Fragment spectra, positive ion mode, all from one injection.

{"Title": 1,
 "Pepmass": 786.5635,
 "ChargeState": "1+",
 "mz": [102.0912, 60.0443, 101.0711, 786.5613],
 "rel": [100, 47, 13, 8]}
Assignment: Small ions: 101.0711 C4H9N2O+, 60.0443 C2H6NO+. Eluted at 8.2 min.

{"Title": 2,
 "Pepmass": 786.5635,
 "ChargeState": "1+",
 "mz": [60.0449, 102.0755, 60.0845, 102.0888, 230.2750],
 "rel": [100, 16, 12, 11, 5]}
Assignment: Tentatively the lipid PS O-37:3 (C43H80NO9P, [M+H]+). This scan alone may not settle the call. Eluted at 8.2 min.
Fragment ions: m/z 60.0449 C2H6NO+

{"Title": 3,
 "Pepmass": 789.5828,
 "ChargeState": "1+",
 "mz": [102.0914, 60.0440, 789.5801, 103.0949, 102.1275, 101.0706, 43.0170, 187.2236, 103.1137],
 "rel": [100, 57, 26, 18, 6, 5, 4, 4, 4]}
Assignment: Small ions: 102.1275 C6H16N+, 101.0706 C4H9N2O+, 60.0440 C2H6NO+. Eluted at 8.2 min.

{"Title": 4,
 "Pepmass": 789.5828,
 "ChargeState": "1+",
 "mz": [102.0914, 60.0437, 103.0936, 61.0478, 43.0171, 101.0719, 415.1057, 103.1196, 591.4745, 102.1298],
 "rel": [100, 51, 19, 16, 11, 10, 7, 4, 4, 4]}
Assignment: Small ions: 60.0437 C2H6NO+, 43.0171 C2H3O+. Eluted at 8.2 min.

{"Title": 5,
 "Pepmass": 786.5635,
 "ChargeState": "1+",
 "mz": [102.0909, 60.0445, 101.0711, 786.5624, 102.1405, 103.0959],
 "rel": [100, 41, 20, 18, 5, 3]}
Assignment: Tentative composition C43H81NO9P+. This scan alone may not settle the call. Eluted at 8.2 min.

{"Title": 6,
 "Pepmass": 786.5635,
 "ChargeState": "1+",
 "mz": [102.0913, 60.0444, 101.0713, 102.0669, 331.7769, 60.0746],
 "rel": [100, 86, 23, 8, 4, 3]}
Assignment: Tentative composition C43H81NO9P+. This scan alone may not settle the call. Eluted at 8.2 min.

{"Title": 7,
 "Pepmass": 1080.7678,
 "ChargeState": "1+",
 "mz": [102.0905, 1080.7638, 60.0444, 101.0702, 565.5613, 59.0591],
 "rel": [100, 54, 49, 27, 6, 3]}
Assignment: Small ions: 101.0702 C4H9N2O+, 60.0444 C2H6NO+. Eluted at 8.2 min.

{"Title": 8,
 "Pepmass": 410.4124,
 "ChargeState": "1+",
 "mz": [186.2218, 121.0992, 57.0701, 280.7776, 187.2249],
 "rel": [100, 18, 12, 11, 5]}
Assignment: Small ions: 57.0701 C4H9+. Ranked ion formulas (unconfirmed): C25H52N3O+ (score 0.09, explains 55%). Eluted at 8.2 min.

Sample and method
Species: Thapsia garganica
Preparation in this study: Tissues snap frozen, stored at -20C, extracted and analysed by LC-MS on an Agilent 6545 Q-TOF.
Data set: Thapsia Chemical Defense
